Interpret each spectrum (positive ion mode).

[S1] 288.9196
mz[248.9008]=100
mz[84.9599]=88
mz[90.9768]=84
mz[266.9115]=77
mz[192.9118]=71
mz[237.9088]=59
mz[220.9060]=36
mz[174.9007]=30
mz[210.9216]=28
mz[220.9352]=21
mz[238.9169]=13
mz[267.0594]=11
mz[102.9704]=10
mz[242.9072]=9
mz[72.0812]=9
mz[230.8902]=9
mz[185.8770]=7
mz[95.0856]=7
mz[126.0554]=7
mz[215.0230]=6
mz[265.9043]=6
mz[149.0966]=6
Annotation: Reads as inorganic or metal-containing ion. (p = 0.80). Retention 8 s.

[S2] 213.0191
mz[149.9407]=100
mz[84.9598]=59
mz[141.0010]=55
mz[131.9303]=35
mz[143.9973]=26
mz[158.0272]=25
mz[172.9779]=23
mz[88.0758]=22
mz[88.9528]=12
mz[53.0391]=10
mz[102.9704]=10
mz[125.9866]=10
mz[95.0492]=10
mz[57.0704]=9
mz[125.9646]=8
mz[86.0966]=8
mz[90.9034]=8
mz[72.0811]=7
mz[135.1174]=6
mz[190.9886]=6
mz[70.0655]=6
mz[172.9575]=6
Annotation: Reads as inorganic or metal-containing ion. (p = 0.80). Retention 8 s.

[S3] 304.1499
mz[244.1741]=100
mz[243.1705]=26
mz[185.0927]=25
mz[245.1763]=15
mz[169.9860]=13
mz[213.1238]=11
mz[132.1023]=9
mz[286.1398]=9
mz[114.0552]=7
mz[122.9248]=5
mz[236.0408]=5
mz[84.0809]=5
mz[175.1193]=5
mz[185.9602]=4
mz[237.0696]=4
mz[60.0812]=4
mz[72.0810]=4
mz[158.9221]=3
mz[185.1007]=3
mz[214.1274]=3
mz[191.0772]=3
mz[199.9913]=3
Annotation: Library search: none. Formula: undetermined. Low-mass fragments fit 132.1023 C6H14NO2+, 114.0552 C5H8NO2+. Retention 15 s.

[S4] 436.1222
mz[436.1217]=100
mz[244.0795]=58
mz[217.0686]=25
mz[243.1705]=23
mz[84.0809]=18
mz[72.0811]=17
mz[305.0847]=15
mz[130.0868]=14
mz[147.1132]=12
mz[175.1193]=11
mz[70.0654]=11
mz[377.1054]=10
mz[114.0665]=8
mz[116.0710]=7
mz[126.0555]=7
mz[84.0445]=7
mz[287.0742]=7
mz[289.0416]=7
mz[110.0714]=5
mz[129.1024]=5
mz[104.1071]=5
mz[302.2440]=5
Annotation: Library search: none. Formula: undetermined. Low-mass fragments fit 147.1132 C6H15N2O2+, 130.0868 C6H12NO2+, 129.1024 C6H13N2O+, 126.0555 C6H8NO2+, 116.0710 C5H10NO2+, 114.0665 C4H8N3O+, 110.0714 C5H8N3+, 104.1071 C5H14NO+, 84.0809 C5H10N+, 84.0445 C4H6NO+, 72.0811 C4H10N+, 70.0654 C4H8N+. Commonly read as 84.0809 (lysine or pipecolate immonium), 70.0654 (proline immonium), though other structures fit. Retention 18 s.

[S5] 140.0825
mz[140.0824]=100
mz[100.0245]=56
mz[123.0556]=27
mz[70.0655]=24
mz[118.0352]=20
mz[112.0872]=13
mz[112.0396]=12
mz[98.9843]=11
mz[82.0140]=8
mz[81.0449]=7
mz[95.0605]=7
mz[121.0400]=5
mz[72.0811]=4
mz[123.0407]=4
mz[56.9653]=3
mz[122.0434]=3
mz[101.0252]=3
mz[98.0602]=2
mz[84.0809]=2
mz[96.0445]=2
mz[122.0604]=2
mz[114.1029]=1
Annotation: Ion C6H10N3O+, likely [M+H]+ of C6H9N3O; structure open. Retention 27 s.

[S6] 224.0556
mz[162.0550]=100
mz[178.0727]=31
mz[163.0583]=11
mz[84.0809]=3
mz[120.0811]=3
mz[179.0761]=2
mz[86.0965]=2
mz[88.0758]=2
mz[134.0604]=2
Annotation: Ion C10H10NO5+, likely [M+H]+ of C10H9NO5; structure open. (p = 0.89). Retention 30 s.
Possible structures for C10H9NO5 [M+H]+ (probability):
2,3-dihydro-3,5-dihydroxy-2-oxo-3-indoleacetic acid, O=C(O)CC1(O)C(=O)Nc2ccc(O)cc21 40%
CC1(OC(=O)O)CC2=CC(=O)C(=O)C=C2N1 5%
4,6-dihydroxy-2-oxo-1,3-dihydroquinoline-4-carboxylic acid, O=C1CC(O)(C(=O)O)c2cc(O)ccc2N1 4%
not listed 51%
Fragment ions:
162.0550 = C9H8NO2+ (CH2O3 lost)

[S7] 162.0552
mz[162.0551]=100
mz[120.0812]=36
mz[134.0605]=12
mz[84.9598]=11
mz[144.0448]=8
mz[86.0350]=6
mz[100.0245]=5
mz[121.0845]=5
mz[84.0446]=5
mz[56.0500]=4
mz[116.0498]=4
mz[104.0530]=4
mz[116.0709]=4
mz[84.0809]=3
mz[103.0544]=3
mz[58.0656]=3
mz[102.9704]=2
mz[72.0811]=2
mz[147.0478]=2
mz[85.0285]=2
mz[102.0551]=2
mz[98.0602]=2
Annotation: Composition C9H8NO2+; not identified further. Possibly formed in the source. Retention 31 s.

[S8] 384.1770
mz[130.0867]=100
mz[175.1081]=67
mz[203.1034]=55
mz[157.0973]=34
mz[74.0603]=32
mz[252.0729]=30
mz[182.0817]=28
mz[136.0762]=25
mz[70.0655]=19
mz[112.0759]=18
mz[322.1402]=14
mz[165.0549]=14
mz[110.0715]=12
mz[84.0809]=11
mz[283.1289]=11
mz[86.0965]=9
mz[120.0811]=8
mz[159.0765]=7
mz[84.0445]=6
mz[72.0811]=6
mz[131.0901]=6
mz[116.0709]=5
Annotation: [M+H]+ of C17H25N3O7; probably Thr-Thr-Tyr, CC(O)C(N)C(=O)NC(C(=O)NC(Cc1ccc(O)cc1)C(=O)O)C(C)O or a near isomer. (p = 0.72). Retention 38 s.
Possible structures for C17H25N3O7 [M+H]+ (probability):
Thr-Thr-Tyr, CC(O)C(N)C(=O)NC(C(=O)NC(Cc1ccc(O)cc1)C(=O)O)C(C)O 72%
not listed 28%
Fragment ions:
322.1402 = C15H20N3O5+ (C2H6O2 lost)
283.1289 = C13H19N2O5+
203.1034 = C8H15N2O4+
182.0817 = C9H12NO3+
175.1081 = C7H15N2O3+
165.0549 = C9H9O3+
159.0765 = C6H11N2O3+
157.0973 = C7H13N2O2+
136.0762 = C8H10NO+
130.0867 = C6H12NO2+
120.0811 = C8H10N+
116.0709 = C5H10NO2+
112.0759 = C6H10NO+
110.0715 = C5H8N3+
86.0965 = C5H12N+
84.0809 = C5H10N+
84.0445 = C4H6NO+
74.0603 = C3H8NO+
72.0811 = C4H10N+
70.0655 = C4H8N+

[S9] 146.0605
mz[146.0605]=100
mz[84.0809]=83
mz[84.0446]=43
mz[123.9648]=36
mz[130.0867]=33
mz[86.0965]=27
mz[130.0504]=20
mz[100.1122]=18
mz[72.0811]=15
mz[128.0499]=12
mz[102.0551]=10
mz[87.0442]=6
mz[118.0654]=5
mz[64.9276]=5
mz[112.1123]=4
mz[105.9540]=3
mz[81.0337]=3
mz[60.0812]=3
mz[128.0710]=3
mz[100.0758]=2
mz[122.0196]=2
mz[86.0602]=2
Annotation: Ion formula probably C9H8NO+. The call may need more than this one scan. Much of the strong signal is not assigned to this ion. Retention 45 s.

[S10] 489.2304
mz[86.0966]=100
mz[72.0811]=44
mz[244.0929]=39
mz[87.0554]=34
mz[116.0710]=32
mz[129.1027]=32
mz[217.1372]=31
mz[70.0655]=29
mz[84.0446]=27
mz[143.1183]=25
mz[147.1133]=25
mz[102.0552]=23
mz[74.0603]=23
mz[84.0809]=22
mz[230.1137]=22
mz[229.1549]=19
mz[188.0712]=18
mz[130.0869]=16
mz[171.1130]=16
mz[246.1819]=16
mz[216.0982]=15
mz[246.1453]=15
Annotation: [M+H]+ of C19H32N6O9; a weak lead is CCC(C)C(NC(=O)C(CC(N)=O)NC(=O)C(CCC(=O)O)NC(=O)C(N)CC(N)=O)C(=O)O or something close to it. Class: Polypeptides. (p = 0.51). Retention 62 s.
Possible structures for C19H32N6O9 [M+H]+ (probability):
CCC(C)C(NC(=O)C(CC(N)=O)NC(=O)C(CCC(=O)O)NC(=O)C(N)CC(N)=O)C(=O)O 19%
CC(C)CC(NC(=O)C(CC(N)=O)NC(=O)C(CCC(=O)O)NC(=O)C(N)CC(N)=O)C(=O)O (in silico) 5%
not listed 76%
Fragment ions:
246.1819 = C11H24N3O3+
246.1453 = C10H20N3O4+
244.0929 = C9H14N3O5+
230.1137 = C9H16N3O4+
229.1549 = C11H21N2O3+
216.0982 = C8H14N3O4+
188.0712 = C11H10NO2+
171.1130 = C8H15N2O2+
147.1133 = C6H15N2O2+
143.1183 = C7H15N2O+
130.0869 = C6H12NO2+
129.1027 = C6H13N2O+
116.0710 = C5H10NO2+
102.0552 = C4H8NO2+
87.0554 = C3H7N2O+
86.0966 = C5H12N+
84.0809 = C5H10N+
84.0446 = C4H6NO+
74.0603 = C3H8NO+
72.0811 = C4H10N+
70.0655 = C4H8N+

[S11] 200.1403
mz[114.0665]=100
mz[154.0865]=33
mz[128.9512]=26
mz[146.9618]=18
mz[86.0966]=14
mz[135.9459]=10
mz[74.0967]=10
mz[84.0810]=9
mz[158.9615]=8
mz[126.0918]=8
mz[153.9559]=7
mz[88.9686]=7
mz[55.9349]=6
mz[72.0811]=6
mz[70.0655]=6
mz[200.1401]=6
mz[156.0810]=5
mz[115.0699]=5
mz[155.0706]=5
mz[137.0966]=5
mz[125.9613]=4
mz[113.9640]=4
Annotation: Ion formula probably C9H18N3O2+. Possibly formed in the source. (p = 0.73). Retention 64 s.
Fragment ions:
200.1401 = C9H18N3O2+ (precursor)
154.0865 = C8H12NO2+ (CH6N2 lost)
126.0918 = C7H12NO+ (C2H6N2O lost)
114.0665 = C4H8N3O+ (C5H10O lost)
86.0966 = C5H12N+
84.0810 = C5H10N+
74.0967 = C4H12N+
72.0811 = C4H10N+
70.0655 = C4H8N+

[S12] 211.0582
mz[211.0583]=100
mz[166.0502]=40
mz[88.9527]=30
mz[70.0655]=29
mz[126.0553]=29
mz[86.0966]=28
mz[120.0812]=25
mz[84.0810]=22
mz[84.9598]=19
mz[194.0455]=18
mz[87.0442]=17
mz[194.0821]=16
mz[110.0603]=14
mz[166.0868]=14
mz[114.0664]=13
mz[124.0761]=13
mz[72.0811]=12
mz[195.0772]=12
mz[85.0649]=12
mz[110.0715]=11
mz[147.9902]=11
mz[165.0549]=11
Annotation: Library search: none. Formula: undetermined. Low-mass fragments fit 114.0664 C4H8N3O+, 87.0442 C4H7O2+, 85.0649 C5H9O+. Retention 65 s.

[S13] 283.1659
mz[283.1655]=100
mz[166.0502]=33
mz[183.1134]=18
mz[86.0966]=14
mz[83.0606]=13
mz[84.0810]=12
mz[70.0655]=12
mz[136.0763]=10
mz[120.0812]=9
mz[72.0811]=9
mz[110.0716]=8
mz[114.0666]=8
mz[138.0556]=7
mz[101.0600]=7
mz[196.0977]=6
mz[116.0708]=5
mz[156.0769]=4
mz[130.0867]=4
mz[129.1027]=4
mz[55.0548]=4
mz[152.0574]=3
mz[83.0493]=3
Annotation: Ion formula probably C14H23N2O4+. (p = 0.74). Retention 68 s.
Fragment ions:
283.1655 = C14H23N2O4+ (precursor)
196.0977 = C10H14NO3+ (C4H9NO lost)
183.1134 = C9H15N2O2+
166.0502 = C8H8NO3+
152.0574 = C7H8N2O2+•
138.0556 = C7H8NO2+
136.0763 = C8H10NO+
130.0867 = C6H12NO2+
129.1027 = C6H13N2O+
120.0812 = C8H10N+
116.0708 = C5H10NO2+
101.0600 = C5H9O2+
86.0966 = C5H12N+
84.0810 = C5H10N+
83.0606 = C4H7N2+
83.0493 = C5H7O+
72.0811 = C4H10N+
70.0655 = C4H8N+
55.0548 = C4H7+

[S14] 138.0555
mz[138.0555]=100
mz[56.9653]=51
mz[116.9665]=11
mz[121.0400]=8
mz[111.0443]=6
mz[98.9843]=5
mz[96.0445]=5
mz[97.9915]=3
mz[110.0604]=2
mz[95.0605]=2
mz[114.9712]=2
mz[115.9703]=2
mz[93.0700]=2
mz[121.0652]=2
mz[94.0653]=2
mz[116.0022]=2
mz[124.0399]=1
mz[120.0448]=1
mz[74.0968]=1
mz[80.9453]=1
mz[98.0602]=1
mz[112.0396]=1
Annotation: Composition C7H8NO2+; not identified further. Retention 71 s.

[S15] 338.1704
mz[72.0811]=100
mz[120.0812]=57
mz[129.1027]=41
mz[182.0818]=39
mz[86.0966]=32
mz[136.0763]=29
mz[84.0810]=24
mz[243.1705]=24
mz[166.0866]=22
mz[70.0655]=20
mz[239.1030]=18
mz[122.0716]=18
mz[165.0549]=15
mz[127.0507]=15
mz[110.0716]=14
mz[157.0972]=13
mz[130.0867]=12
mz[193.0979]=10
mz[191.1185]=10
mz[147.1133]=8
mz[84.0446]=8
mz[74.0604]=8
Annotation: [M+H]+ of C16H23N3O5; a weak lead is Val-Gly-Tyr, CC(C)C(N)C(=O)NCC(=O)NC(Cc1ccc(O)cc1)C(=O)O or something close to it. (p = 0.52). Retention 73 s.
Possible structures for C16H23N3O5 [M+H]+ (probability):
Val-Gly-Tyr, CC(C)C(N)C(=O)NCC(=O)NC(Cc1ccc(O)cc1)C(=O)O 34%
Gly-Val-Tyr, CC(C)C(NC(=O)CN)C(=O)NC(Cc1ccc(O)cc1)C(=O)O 8%
not listed 58%
Fragment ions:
239.1030 = C11H15N2O4+ (C5H9NO lost)
193.0979 = C10H13N2O2+
191.1185 = C11H15N2O+
182.0818 = C9H12NO3+
166.0866 = C9H12NO2+
165.0549 = C9H9O3+
157.0972 = C7H13N2O2+
147.1133 = C6H15N2O2+
136.0763 = C8H10NO+
130.0867 = C6H12NO2+
129.1027 = C6H13N2O+
127.0507 = C5H7N2O2+
122.0716 = C6H8N3+
120.0812 = C8H10N+
110.0716 = C5H8N3+
86.0966 = C5H12N+
84.0810 = C5H10N+
84.0446 = C4H6NO+
74.0604 = C3H8NO+
72.0811 = C4H10N+
70.0655 = C4H8N+

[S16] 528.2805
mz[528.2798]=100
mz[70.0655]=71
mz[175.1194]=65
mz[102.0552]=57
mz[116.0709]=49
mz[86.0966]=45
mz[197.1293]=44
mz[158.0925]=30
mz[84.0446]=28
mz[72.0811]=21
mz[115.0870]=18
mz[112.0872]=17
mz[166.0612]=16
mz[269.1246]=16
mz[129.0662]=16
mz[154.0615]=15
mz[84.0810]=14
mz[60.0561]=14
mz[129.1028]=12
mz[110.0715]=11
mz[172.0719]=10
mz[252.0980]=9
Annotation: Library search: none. Formula: undetermined. Low-mass fragments fit 172.0719 C6H10N3O3+, 158.0925 C6H12N3O2+, 154.0615 C6H8N3O2+, 129.1028 C6H13N2O+, 129.0662 C5H9N2O2+, 116.0709 C5H10NO2+, 115.0870 C5H11N2O+, 112.0872 C5H10N3+, 110.0715 C5H8N3+, 102.0552 C4H8NO2+, 86.0966 C5H12N+, 84.0810 C5H10N+, 84.0446 C4H6NO+, 72.0811 C4H10N+, 70.0655 C4H8N+. Commonly read as 110.0715 (histidine immonium), 86.0966 (leucine or isoleucine immonium), 84.0810 (lysine or pipecolate immonium), though other structures fit. Retention 77 s.

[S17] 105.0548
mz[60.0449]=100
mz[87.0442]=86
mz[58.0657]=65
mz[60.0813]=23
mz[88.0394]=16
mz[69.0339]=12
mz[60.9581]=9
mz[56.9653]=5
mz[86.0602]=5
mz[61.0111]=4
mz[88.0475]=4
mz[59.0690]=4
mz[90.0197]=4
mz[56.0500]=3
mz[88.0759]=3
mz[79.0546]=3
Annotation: Ion C4H9O3+, likely [M+H]+ of C4H8O3; structure open. Retention 78 s.

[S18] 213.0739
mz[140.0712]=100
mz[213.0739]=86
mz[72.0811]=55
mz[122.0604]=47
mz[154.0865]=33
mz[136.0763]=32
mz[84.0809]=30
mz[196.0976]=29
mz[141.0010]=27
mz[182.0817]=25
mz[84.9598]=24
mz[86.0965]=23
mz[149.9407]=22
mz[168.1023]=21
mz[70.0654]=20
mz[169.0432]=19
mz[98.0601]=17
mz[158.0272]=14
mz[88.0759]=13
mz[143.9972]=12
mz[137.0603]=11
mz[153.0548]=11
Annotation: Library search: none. Formula: undetermined. Low-mass fragments fit 140.0712 C7H10NO2+, 136.0763 C8H10NO+, 122.0604 C7H8NO+, 70.0654 C4H8N+. Commonly read as 136.0763 (tyrosine immonium), 70.0654 (proline immonium), though other structures fit. Retention 78 s.

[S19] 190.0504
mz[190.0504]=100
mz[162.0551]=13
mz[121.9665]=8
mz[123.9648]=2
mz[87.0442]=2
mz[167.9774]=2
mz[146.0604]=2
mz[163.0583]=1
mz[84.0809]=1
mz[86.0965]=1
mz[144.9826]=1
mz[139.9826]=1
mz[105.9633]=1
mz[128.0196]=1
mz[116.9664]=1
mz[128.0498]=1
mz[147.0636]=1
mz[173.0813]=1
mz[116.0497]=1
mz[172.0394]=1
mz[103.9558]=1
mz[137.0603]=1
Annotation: Ion formula probably C10H8NO3+. A better scan would help confirm this. Retention 82 s.

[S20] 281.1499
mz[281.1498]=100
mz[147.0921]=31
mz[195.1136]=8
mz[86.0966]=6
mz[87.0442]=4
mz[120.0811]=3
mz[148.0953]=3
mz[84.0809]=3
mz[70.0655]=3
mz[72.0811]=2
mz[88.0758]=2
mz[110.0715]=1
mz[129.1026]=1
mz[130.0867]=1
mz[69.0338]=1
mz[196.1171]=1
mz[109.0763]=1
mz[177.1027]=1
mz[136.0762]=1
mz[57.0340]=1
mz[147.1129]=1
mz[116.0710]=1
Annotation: Ion formula probably C14H21N2O4+. (p = 0.82). Retention 85 s.
Fragment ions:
281.1498 = C14H21N2O4+ (precursor)
195.1136 = C10H15N2O2+ (C4H6O2 lost)
147.0921 = C9H11N2+
130.0867 = C6H12NO2+
129.1026 = C6H13N2O+
120.0811 = C8H10N+
88.0758 = C4H10NO+
87.0442 = C4H7O2+
86.0966 = C5H12N+
84.0809 = C5H10N+
72.0811 = C4H10N+
70.0655 = C4H8N+

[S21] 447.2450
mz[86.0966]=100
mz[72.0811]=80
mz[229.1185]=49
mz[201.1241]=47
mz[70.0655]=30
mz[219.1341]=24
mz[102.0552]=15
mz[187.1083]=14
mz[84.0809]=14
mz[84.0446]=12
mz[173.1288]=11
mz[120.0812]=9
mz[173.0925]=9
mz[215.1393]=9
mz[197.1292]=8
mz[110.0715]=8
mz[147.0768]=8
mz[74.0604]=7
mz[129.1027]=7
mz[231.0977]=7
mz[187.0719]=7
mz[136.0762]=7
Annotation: Ion C19H35N4O8+, likely [M+H]+ of C19H34N4O8; structure open. (p = 0.83). Retention 89 s.
Fragment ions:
231.0977 = C9H15N2O5+
229.1185 = C10H17N2O4+
219.1341 = C9H19N2O4+
215.1393 = C10H19N2O3+
201.1241 = C9H17N2O3+
197.1292 = C10H17N2O2+
187.1083 = C8H15N2O3+
187.0719 = C7H11N2O4+
173.1288 = C8H17N2O2+
173.0925 = C7H13N2O3+
147.0768 = C5H11N2O3+
136.0762 = C8H10NO+
129.1027 = C6H13N2O+
120.0812 = C8H10N+
110.0715 = C5H8N3+
102.0552 = C4H8NO2+
86.0966 = C5H12N+
84.0809 = C5H10N+
84.0446 = C4H6NO+
74.0604 = C3H8NO+
72.0811 = C4H10N+
70.0655 = C4H8N+

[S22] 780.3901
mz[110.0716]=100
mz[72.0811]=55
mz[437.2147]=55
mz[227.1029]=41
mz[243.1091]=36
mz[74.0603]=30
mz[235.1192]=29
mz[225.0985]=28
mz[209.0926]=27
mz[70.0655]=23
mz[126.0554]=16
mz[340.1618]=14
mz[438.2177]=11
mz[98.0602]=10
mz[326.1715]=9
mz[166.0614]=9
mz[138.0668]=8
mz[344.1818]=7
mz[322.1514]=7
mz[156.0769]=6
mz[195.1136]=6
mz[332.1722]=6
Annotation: Ion formula probably C34H54N9O12+. (p = 0.69). Retention 90 s.
Possible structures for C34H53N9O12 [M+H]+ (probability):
CC(=O)NC(C(=O)NC(C(=O)NC(C(=O)N1CCCC1C(=O)N1CCCC1C(=O)NC(Cc1cnc[nH]1)C(=O)NC(CO)C(=O)O)C(C)C)C(C)O)C(C)O (in silico) 16%
not listed 84%
Fragment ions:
344.1818 = C15H26N3O6+
326.1715 = C15H24N3O5+
243.1091 = C9H15N4O4+
235.1192 = C11H15N4O2+
227.1029 = C10H15N2O4+
225.0985 = C9H13N4O3+
209.0926 = C10H13N2O3+
195.1136 = C10H15N2O2+
166.0614 = C7H8N3O2+
156.0769 = C6H10N3O2+
138.0668 = C6H8N3O+
126.0554 = C6H8NO2+
110.0716 = C5H8N3+
98.0602 = C5H8NO+
74.0603 = C3H8NO+
72.0811 = C4H10N+
70.0655 = C4H8N+

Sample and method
Sample origin: Mus musculus
Mass spectrometer: Q Exactive
Study design: Fecal samples from additional Ldlr-/- mice were collected over time to study how diet and intermittent hypoxia and hypercapnia affect the gut metabolome, especially microbial conjugated bile acids. The design is longitudinal with repeated fecal sampling per mouse.
Sample metadata: material: feces
Data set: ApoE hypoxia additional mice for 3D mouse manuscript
Tags: bile acids, murine
